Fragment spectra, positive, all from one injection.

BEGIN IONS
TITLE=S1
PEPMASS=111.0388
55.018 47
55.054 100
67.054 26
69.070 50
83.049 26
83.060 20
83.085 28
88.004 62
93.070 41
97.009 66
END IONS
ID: No annotation. Retention time: 11.1 min.

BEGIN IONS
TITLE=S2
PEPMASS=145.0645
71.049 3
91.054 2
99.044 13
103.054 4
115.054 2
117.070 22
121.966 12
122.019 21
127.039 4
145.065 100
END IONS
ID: Ion formula probably C10H9O+. Retention time: 11.1 min.

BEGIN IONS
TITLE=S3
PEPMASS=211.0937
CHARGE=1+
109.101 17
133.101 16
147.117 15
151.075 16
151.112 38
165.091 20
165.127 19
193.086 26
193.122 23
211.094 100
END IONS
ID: C9H16NaO4+; most likely C9H16O4 as [M+Na]+. No structure assigned. Retention time: 11.1 min.

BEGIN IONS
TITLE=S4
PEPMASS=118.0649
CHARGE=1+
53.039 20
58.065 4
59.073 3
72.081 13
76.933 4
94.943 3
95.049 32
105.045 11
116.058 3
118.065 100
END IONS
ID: The ion is C8H8N+. Retention time: 11.2 min.

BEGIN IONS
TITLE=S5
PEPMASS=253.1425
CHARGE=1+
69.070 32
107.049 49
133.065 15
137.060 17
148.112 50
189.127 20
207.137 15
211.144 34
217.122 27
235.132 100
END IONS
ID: C14H21O4+; most likely C14H20O4 as [M+H]+. No structure assigned. Confidence 0.86. Retention time: 11.2 min.
Assigned peaks: 69.070 C5H9+ loss of C9H12O4; 107.049 C7H7O+ loss of C7H14O3; 133.065 C9H9O+ loss of C5H12O3; 137.060 C8H9O2+ loss of C6H12O2; 189.127 C13H17O+ loss of CH2O2 + H2O; 207.137 C13H19O2+ loss of CH2O2; 217.122 C14H17O2+ loss of 2 H2O; 235.132 C14H19O3+ loss of H2O

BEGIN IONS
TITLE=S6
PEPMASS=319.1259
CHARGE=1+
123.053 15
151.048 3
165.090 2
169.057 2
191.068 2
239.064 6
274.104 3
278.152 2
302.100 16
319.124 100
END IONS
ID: Ion formula probably C14H20N2NaO5+. Confidence 0.85. Retention time: 11.2 min.
Assigned peaks: 123.053 C4H8N2NaO+ loss of C10H12O4; 151.048 C5H8N2NaO2+ loss of C9H12O3; 165.090 C10H13O2+ loss of C4H7N2NaO3; 169.057 C5H10N2NaO3+ loss of C9H10O2; 191.068 C9H12NaO3+ loss of C5H8N2O2; 239.064 C8H12N2NaO5+ loss of C6H8; 302.100 C14H17NNaO5+ loss of NH3; 319.124 precursor

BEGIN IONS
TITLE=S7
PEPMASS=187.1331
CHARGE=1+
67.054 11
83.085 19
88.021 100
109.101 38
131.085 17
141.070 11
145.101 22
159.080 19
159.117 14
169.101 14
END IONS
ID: Fragments with one fitting formula: 109.101 C8H13+, 83.085 C6H11+, 67.054 C5H7+. Retention time: 11.2 min.

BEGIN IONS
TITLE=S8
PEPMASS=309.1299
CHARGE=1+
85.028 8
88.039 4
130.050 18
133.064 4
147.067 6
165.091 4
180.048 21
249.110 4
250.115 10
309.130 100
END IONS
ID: Fragments with one fitting formula: 130.050 C5H8NO3+, 88.039 C3H6NO2+, 85.028 C4H5O2+. Retention time: 11.2 min.

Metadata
Organism or sample type: Homo sapiens
Material: urine
Treatment: nonsmokers
Method: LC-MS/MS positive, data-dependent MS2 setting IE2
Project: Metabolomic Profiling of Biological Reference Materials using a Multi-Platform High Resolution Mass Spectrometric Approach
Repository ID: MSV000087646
